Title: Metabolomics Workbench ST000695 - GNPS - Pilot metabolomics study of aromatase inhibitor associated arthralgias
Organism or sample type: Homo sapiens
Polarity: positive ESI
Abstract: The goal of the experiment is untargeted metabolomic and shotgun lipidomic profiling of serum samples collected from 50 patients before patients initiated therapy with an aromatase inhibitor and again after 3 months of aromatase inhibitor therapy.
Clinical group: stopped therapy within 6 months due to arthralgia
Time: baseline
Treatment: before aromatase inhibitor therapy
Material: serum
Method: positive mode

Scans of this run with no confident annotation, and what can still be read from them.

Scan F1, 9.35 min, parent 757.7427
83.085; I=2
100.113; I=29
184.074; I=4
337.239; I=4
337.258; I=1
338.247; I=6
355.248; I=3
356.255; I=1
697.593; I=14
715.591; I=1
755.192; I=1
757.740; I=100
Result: By mass alone: 100.113 C6H14N+, 83.085 C6H11+. No confident formula. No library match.

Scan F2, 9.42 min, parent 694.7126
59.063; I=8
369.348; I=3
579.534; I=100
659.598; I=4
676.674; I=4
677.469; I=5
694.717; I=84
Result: Likely inorganic or metal-containing ion.

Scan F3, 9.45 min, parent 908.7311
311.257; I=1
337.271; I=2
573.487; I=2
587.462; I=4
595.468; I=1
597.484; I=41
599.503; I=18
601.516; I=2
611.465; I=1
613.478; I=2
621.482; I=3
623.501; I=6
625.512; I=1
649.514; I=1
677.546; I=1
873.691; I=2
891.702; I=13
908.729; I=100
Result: The ion is C57H98NO7+.

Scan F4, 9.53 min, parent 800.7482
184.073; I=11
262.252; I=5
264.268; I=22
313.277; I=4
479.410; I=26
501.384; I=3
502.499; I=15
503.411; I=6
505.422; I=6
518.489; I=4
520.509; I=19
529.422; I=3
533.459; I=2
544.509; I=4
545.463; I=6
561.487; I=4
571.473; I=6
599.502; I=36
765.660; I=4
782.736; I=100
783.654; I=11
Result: C52H98NO4+; most likely C52H97NO4 as [M+H]+. No structure assigned.
Peak formulas, by exact mass: 782.736 = C52H96NO3+; 561.487 = C36H65O4+; 520.509 = C34H66NO2+; 503.411 = C32H55O4+; 502.499 = C34H64NO+; 479.410 = C30H55O4+; 264.268 = C18H34N+; 262.252 = C18H32N+; 184.073 = C9H12O4+•
Candidates for C52H97NO4 [M+H]+, with the chance of each: CCCCCC=CCC=CCCCCCCCC(=O)OCC(NC(=O)CCCCCCCCCCCCCCC)C(O)C=CCCCCCCCCCCCCC (in silico) (18%); none of these (82%)

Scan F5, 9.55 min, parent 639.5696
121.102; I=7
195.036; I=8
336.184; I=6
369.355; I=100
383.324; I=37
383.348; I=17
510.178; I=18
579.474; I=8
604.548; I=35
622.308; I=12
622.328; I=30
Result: Tentative composition C43H75O3+. This ion alone may not settle the call.

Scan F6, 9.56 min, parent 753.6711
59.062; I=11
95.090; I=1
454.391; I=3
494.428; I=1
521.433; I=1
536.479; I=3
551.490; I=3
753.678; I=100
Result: The ion is C45H89N2O6+. This ion alone may not settle the call.

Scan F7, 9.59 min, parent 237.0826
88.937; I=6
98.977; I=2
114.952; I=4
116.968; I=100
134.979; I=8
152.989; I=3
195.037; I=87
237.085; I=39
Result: Reads as calcium adduct ion (CaC8H21O3S+).

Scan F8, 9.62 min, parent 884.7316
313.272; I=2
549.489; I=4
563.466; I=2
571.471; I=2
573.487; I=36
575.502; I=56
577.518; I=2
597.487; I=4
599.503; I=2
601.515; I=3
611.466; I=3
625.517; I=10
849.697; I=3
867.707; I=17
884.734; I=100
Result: Tentative composition C55H98NO7+.
Peak formulas, by exact mass: 884.734 = C55H98NO7+ precursor; 867.707 = C55H95O7+; 849.697 = C55H93O6+; 625.517 = C41H69O4+; 611.466 = C39H63O5+; 599.503 = C39H67O4+; 597.487 = C39H65O4+; 575.502 = C37H67O4+; 573.487 = C37H65O4+; 571.471 = C37H63O4+; 563.466 = C35H63O5+; 549.489 = C35H65O4+

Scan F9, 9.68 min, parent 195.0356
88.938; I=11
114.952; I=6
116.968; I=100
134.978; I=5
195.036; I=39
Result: Likely inorganic or metal-containing ion.

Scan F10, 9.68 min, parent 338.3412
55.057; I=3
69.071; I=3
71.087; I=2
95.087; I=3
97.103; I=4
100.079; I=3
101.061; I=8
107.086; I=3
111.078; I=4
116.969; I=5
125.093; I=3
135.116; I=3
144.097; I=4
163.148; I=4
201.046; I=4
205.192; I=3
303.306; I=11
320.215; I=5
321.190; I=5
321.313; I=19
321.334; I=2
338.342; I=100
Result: The ion is C22H44NO+.

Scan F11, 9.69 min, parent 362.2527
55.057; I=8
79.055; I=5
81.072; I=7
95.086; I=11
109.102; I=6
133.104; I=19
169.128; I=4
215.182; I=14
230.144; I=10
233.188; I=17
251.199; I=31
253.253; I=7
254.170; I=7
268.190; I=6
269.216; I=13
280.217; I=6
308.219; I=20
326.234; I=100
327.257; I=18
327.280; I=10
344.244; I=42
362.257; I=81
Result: C18H36NO6+; most likely C18H35NO6 as [M+H]+. No structure assigned. Class: Carboxylic acids and derivatives. This scan alone may not settle the call.
Peak formulas, by exact mass: 362.257 = C18H36NO6+ precursor; 344.244 = C18H34NO5+; 326.234 = C18H32NO4+; 268.190 = C15H26NO3+; 253.253 = C17H33O+; 109.102 = C8H13+; 95.086 = C7H11+; 79.055 = C6H7+
Candidates for C18H35NO6 [M+H]+, with the chance of each: O=C(O)CNC(=O)CCCCCCCC(O)C(O)CCCCCCO (in silico) (14%); none of these (86%)

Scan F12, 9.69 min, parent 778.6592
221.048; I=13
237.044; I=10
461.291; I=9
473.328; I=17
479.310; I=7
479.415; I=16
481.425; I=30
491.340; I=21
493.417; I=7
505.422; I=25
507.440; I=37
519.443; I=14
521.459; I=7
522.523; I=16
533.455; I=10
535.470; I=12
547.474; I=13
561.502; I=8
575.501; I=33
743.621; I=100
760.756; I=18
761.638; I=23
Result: Mass differences fit NH3 to 761.638, H2O + NH3 to 743.621. No confident formula. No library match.

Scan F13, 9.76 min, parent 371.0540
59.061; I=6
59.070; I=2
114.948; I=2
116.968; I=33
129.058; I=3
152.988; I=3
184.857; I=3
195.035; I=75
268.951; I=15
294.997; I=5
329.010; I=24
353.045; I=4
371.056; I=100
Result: Likely metal adduct ion.

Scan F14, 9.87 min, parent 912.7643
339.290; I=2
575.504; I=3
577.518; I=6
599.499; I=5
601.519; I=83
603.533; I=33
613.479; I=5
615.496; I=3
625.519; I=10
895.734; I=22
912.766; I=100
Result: Tentative composition C57H102NO7+.
Peak formulas, by exact mass: 912.766 = C57H102NO7+ precursor; 895.734 = C57H99O7+; 625.519 = C41H69O4+; 603.533 = C39H71O4+; 601.519 = C39H69O4+; 577.518 = C37H69O4+

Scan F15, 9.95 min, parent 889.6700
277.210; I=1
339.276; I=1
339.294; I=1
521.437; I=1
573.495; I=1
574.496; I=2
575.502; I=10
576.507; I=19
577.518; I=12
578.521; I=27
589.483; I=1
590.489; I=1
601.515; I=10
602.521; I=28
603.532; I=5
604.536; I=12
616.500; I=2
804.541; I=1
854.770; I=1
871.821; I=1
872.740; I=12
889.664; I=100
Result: Tentative composition C55H94KO6+.
Peak formulas, by exact mass: 889.664 = C55H94KO6+ precursor; 604.536 = C41H73K+•; 603.532 = C39H71O4+; 602.521 = C41H71K+•; 601.515 = C41H70K+; 589.483 = C37H65O5+; 578.521 = C39H71K+•; 577.518 = C37H69O4+; 576.507 = C39H69K+•; 575.502 = C37H67O4+
